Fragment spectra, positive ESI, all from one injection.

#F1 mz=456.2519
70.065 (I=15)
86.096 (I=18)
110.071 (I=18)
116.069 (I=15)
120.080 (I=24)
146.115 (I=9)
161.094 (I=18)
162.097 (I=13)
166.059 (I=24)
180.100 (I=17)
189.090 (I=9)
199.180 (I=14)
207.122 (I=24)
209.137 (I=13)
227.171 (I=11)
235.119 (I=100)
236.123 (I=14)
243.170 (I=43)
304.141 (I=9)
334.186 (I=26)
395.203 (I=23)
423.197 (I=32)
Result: By mass alone: 120.080 C8H10N+, 86.096 C5H12N+, 70.065 C4H8N+. Often a marker: 120.080 (phenylalanine immonium), 86.096 (leucine or isoleucine immonium); isomers are possible. No formula scored well. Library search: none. It comes off at 4.0 min.

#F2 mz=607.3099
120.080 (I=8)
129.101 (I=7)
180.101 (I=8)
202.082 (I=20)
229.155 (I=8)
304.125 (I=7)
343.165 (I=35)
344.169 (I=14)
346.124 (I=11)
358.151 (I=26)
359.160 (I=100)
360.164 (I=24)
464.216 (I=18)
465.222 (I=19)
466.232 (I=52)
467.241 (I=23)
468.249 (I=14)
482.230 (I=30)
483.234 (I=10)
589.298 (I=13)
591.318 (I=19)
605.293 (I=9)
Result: Best ion formula, uncertain: C33H43N4O7+. Class: Tetrapyrroles and derivatives. It comes off at 4.0 min.
Peak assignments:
120.080 = C8H10N+
180.101 = C10H14NO2+
343.165 = C19H23N2O4+
358.151 = C19H22N2O5+•
359.160 = C19H23N2O5+
464.216 = C26H30N3O5+
465.222 = C26H31N3O5+•
466.232 = C26H32N3O5+
467.241 = C28H35O6+
482.230 = C31H32NO4+
589.298 = C33H41N4O6+ loss of H2O

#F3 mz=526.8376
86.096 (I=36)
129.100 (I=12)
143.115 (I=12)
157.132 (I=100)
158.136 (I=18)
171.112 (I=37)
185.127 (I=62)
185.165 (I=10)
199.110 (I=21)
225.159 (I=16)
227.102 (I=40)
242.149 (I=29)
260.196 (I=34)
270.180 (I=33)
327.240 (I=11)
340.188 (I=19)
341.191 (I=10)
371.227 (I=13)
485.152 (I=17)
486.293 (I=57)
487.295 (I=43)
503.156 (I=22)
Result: By mass alone: 86.096 C5H12N+. Often a marker: 86.096 (leucine or isoleucine immonium); isomers are possible. No formula scored well. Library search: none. It comes off at 4.1 min.

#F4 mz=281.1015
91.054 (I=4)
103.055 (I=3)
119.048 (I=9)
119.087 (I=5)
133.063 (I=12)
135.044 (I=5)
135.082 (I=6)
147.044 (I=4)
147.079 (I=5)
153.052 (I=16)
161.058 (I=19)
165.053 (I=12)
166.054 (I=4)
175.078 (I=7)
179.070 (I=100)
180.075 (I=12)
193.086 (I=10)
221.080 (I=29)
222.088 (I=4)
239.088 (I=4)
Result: Best ion formula, uncertain: C14H17O6+. It comes off at 4.1 min.
Peak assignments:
91.054 = C7H7+
119.048 = C8H7O+
133.063 = C9H9O+
135.044 = C8H7O2+
147.079 = C10H11O+
179.070 = C10H11O3+
221.080 = C12H13O4+ loss of C2H4O2

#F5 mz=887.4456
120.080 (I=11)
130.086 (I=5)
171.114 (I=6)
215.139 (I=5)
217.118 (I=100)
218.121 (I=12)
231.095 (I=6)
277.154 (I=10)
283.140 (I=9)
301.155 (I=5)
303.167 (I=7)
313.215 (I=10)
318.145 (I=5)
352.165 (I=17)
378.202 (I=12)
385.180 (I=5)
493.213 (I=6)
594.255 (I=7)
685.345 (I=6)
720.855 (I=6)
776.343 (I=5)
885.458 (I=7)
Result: By mass alone: 130.086 C6H12NO2+, 120.080 C8H10N+. No formula scored well. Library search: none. It comes off at 4.1 min.

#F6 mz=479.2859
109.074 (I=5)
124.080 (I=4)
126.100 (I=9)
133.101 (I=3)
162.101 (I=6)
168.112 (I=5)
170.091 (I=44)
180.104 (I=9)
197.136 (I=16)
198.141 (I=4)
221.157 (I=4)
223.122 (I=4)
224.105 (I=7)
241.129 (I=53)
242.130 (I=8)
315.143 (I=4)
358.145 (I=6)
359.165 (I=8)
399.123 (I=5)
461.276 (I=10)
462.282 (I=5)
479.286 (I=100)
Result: Mass differences fit H2O to 461.276. By mass alone: 170.091 C7H12N3O2+, 162.101 C9H12N3+, 133.101 C10H13+. No formula scored well. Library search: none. It comes off at 4.2 min.

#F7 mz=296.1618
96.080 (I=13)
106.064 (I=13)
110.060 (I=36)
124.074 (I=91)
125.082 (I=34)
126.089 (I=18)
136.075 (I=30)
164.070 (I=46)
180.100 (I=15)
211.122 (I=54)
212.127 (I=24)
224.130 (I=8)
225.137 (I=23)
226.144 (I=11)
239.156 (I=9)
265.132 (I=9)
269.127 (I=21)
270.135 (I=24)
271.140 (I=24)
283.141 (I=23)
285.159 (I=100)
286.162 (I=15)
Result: By mass alone: 136.075 C8H10NO+, 110.060 C6H8NO+, 106.064 C7H8N+, 96.080 C6H10N+. Often a marker: 136.075 (tyrosine immonium); isomers are possible. No formula scored well. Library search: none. It comes off at 4.3 min.

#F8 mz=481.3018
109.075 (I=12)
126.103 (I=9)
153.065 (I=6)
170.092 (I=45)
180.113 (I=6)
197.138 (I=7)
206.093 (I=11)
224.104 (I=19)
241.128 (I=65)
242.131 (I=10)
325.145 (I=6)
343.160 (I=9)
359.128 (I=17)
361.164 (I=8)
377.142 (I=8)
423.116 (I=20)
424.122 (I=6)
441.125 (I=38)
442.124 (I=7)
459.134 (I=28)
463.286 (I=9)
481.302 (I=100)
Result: Ion C24H41N4O6+, likely [M+H]+ of C24H40N4O6; structure open. It comes off at 4.4 min.
Structure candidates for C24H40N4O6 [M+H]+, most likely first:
23% Cn1cncc1CC(NC(=O)CCNC(=O)CCCCCCCCCCCCC(=O)O)C(=O)O (in silico)
77% none of these
Peak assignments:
109.075 = C6H9N2+
126.103 = C6H12N3+
153.065 = C7H9N2O2+
170.092 = C7H12N3O2+
180.113 = C9H14N3O+
197.138 = C9H17N4O+
206.093 = C12H14O3+•
241.128 = C10H17N4O3+
343.160 = C14H23N4O6+
481.302 = C24H41N4O6+ (precursor)

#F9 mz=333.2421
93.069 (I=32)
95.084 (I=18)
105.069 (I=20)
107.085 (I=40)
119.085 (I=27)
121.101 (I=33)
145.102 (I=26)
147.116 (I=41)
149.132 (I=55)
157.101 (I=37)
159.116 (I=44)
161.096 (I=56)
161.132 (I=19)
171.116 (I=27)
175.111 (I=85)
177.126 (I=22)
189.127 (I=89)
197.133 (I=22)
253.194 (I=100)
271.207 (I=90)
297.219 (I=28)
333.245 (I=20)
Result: Ion C21H33O3+, likely [M+H]+ of C21H32O3; structure open. It comes off at 4.4 min.
Structure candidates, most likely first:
26% Alfaxalone, CC(=O)C1CCC2C3CCC4CC(O)CCC4(C)C3C(=O)CC12C as [M+H]+
23% Pregnanetriolone, CC(O)C1(O)CCC2C3CCC4CC(O)CCC4(C)C3C(=O)CC21C as [M+H-H2O]+
9% CC1OC2C(=O)C3C(CCC4CC(O)CCC43C)C3CCC1C23C as [M+H]+
4% CC(=O)C1CCC2C3CCC4CCC(O)CC4(C)C3C(=O)CC12C as [M+H]+
38% none of these
Peak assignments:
93.069 = C7H9+
95.084 = C7H11+
105.069 = C8H9+
107.085 = C8H11+
119.085 = C9H11+
121.101 = C9H13+
147.116 = C11H15+
149.132 = C11H17+
157.101 = C12H13+
159.116 = C12H15+
161.096 = C11H13O+
161.132 = C12H17+
171.116 = C13H15+
175.111 = C12H15O+
177.126 = C12H17O+
189.127 = C13H17O+
253.194 = C19H25+ loss of C2H8O3
297.219 = C21H29O+ loss of 2 H2O
333.245 = C21H33O3+ (precursor)

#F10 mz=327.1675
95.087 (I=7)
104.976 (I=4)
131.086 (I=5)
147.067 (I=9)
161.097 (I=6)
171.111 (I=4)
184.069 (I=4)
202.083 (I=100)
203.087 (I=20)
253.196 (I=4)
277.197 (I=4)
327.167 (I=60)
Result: Tentatively methyl (2S)-2-(cyclohexylcarbamoylamino)-3-phenylpropanoate, COC(=O)C(Cc1ccccc1)NC(=O)NC1CCCCC1 (C17H24N2O3, [M+Na]+). This ion alone may not settle the call. It comes off at 4.5 min.
Peak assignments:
131.086 = C10H11+
202.083 = C10H13NNaO2+
327.167 = C17H24N2NaO3+ (precursor)

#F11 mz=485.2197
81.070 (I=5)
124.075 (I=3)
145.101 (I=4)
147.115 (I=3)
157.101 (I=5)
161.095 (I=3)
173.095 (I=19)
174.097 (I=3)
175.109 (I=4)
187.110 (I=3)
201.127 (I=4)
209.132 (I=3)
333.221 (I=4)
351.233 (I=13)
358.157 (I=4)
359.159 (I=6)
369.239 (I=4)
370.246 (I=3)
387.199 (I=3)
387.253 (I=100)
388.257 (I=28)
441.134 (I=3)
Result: Ion C24H37O8S+, likely [M+H]+ of C24H36O8S; structure open. It comes off at 4.5 min.
Peak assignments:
81.070 = C6H9+
157.101 = C12H13+
173.095 = C12H13O+
351.233 = C21H35O2S+
387.253 = C24H35O4+ loss of H2O4S

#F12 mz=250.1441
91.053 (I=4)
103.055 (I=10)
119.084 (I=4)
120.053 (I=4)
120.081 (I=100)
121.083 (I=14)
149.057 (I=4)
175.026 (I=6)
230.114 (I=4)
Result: Best ion formula, uncertain: C14H20NO3+. This ion alone may not settle the call. It comes off at 4.5 min.
Peak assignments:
91.053 = C7H7+
103.055 = C8H7+
120.081 = C8H10N+

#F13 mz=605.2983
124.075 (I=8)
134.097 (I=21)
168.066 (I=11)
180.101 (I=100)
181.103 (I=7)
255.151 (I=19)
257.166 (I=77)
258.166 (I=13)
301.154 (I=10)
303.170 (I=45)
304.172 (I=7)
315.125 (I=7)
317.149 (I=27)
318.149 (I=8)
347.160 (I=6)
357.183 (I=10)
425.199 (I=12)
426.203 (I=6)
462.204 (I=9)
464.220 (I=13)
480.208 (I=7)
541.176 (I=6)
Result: Ion C33H41N4O7+, likely [M+H]+ of C33H40N4O7; structure open. It comes off at 4.5 min.
Peak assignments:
124.075 = C7H10NO+
134.097 = C9H12N+
180.101 = C10H14NO2+
301.154 = C17H21N2O3+
303.170 = C17H23N2O3+
317.149 = C17H21N2O4+
318.149 = C21H20NO2+
347.160 = C18H23N2O5+
357.183 = C25H25O2+
425.199 = C31H25N2+
462.204 = C31H28NO3+
464.220 = C31H30NO3+

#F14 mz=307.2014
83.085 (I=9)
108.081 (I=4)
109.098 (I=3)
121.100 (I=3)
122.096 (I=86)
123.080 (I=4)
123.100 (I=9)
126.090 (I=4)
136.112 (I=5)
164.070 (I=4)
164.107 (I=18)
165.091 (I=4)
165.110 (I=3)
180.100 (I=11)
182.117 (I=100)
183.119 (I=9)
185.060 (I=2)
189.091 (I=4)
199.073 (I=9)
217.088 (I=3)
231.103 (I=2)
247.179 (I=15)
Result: Best ion formula, uncertain: C17H27N2O3+. It comes off at 4.6 min.
Peak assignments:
83.085 = C6H11+
122.096 = C8H12N+
123.080 = C8H11O+
136.112 = C9H14N+
164.107 = C10H14NO+
165.091 = C10H13O2+
182.117 = C10H16NO2+
247.179 = C15H23N2O+ loss of C2H4O2

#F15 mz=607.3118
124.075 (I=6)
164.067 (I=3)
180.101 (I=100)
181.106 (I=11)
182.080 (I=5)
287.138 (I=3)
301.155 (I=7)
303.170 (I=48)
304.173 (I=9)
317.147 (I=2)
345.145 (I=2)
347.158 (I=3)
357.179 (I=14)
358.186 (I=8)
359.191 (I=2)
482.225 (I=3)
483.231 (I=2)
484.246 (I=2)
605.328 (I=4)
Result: Ion C33H43N4O7+, likely [M+H]+ of C33H42N4O7; structure open. It comes off at 4.6 min.
Peak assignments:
124.075 = C7H10NO+
180.101 = C10H14NO2+
182.080 = C9H12NO3+
301.155 = C17H21N2O3+
303.170 = C17H23N2O3+
357.179 = C20H25N2O4+
358.186 = C17H28NO7+

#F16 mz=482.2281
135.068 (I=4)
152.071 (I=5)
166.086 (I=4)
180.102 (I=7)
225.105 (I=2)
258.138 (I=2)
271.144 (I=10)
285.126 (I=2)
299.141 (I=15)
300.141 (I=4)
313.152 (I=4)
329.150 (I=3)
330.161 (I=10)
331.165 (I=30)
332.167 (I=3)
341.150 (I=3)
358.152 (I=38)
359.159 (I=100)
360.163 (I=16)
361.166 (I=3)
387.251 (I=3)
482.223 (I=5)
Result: Ion C26H32N3O6+, likely [M+H]+ of C26H31N3O6; structure open. It comes off at 4.6 min.
Peak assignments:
152.071 = C8H10NO2+
271.144 = C16H19N2O2+
330.161 = C23H22O2+•
331.165 = C18H23N2O4+
358.152 = C19H22N2O5+•
359.159 = C19H23N2O5+
482.223 = C26H32N3O6+ (precursor)

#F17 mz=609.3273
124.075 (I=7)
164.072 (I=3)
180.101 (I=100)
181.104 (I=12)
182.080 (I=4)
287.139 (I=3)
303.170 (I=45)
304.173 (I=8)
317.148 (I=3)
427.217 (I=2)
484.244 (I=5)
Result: Ion C33H45N4O7+, likely [M+H]+ of C33H44N4O7; structure open. It comes off at 4.6 min.
Structure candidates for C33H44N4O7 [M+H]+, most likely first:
30% CCC1=C(C)C(Cc2[nH]c(Cc3[nH]c(CC4NC(=O)C(C)=C4CCO)c(C)c3CCC(=O)O)c(CCC(=O)O)c2C)NC1=O
4% CC=C1C(=O)NC(Cc2[nH]c(Cc3[nH]c(=CC4NC(=O)C(C)C4CC)c(=CO)c3CCC(=O)O)c(CCC(=O)O)c2C)C1C
4% CCC1C(=O)NC(Cc2[nH]c(Cc3[nH]c(C=C4NC(=O)C(C)C4CC)c(C)c3CCC(=O)O)c(CCC(=O)O)c2C)C1=CO
62% none of these
Peak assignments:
124.075 = C7H10NO+
180.101 = C10H14NO2+
303.170 = C17H23N2O3+
484.244 = C26H34N3O6+

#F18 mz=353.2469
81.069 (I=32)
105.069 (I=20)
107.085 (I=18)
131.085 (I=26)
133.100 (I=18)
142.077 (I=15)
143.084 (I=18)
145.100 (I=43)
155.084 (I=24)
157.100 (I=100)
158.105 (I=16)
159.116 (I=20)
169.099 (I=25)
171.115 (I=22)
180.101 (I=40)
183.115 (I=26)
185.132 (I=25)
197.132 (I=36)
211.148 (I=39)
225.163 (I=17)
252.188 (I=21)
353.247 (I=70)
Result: Ion C24H33O2+, likely [M+H-2H2O]+ of C24H36O4; structure open. It comes off at 4.6 min.
Peak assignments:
81.069 = C6H9+
105.069 = C8H9+
107.085 = C8H11+
131.085 = C10H11+
133.100 = C10H13+
142.077 = C11H10+•
143.084 = C11H11+
145.100 = C11H13+
157.100 = C12H13+
159.116 = C12H15+
171.115 = C13H15+
183.115 = C14H15+
185.132 = C14H17+
197.132 = C15H17+
211.148 = C16H19+
225.163 = C17H21+
353.247 = C24H33O2+ (precursor)

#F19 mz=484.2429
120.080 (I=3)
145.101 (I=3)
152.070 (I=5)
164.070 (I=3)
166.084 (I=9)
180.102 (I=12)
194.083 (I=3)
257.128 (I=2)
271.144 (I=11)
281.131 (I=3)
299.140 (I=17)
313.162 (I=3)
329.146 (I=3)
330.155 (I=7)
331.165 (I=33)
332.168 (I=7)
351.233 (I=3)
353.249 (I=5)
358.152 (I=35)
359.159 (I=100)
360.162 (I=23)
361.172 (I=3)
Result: Best ion formula, uncertain: C26H34N3O6+. The call may need more than this one scan. It comes off at 4.6 min.
Peak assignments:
152.070 = C8H10NO2+
271.144 = C16H19N2O2+
331.165 = C18H23N2O4+
358.152 = C19H22N2O5+•
359.159 = C19H23N2O5+

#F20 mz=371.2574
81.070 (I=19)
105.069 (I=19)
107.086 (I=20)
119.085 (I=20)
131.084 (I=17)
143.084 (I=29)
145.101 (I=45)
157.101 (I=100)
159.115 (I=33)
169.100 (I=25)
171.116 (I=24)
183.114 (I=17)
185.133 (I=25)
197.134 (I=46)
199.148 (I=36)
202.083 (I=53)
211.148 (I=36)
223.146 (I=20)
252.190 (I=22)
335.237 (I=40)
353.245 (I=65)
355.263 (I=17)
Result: Ion C24H35O3+, likely [M+H-2H2O]+ of C24H38O5; structure open. Class: Steroids and steroid derivatives. It comes off at 4.6 min.
Structure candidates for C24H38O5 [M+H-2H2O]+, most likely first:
12% CC(CCC(=O)O)C1CCC2C3C(=CC(O)C12C)C1(C)CCC(O)CC1CC3O
88% none of these
Peak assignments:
81.070 = C6H9+
105.069 = C8H9+
119.085 = C9H11+
145.101 = C11H13+
157.101 = C12H13+
159.115 = C12H15+
169.100 = C13H13+
171.116 = C13H15+
199.148 = C15H19+
211.148 = C16H19+
335.237 = C24H31O+ loss of 2 H2O
353.245 = C24H33O2+ loss of H2O

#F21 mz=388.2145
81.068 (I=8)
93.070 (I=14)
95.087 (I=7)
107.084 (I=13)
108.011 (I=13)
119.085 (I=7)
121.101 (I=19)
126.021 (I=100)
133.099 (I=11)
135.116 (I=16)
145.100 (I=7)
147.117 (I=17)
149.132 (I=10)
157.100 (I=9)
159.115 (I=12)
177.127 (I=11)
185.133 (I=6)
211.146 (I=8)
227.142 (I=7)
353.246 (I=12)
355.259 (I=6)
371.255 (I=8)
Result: By mass alone: 157.100 C12H13+, 149.132 C11H17+, 145.100 C11H13+, 135.116 C10H15+, 121.101 C9H13+, 119.085 C9H11+, 93.070 C7H9+. No formula scored well. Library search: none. It comes off at 4.7 min.

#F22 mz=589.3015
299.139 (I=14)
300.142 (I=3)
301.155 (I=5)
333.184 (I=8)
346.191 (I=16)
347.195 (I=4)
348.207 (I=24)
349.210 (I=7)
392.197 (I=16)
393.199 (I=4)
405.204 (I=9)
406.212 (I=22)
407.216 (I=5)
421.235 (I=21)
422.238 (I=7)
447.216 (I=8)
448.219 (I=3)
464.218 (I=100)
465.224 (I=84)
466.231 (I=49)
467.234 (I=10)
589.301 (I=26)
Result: Ion C33H41N4O6+, likely [M+H]+ of C33H40N4O6; structure open. It comes off at 4.8 min.
Structure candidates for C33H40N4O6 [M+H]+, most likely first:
13% CC=C1C(=CC2=NC(=Cc3[nH]c(CC4NC(=O)C(CC)=C4C)c(C)c3CCC(=O)O)C(CCC(=O)O)=C2C)NC(=O)C1C (in silico)
87% none of these
Peak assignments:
299.139 = C17H19N2O3+
301.155 = C17H21N2O3+
333.184 = C23H25O2+
405.204 = C26H29O4+
406.212 = C24H28N3O3+
421.235 = C27H33O4+
447.216 = C28H31O5+
466.231 = C26H32N3O5+
589.301 = C33H41N4O6+ (precursor)

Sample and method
Organism: Acinonyx jubatus
Instrument: maXis
Study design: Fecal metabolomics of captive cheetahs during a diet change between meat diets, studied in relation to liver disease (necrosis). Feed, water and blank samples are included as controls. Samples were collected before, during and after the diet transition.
Run details: health: healthy; time: DAY 2; material: feces; method: C18 positive ESI maXis; treatment: diet change to new meat diet
Data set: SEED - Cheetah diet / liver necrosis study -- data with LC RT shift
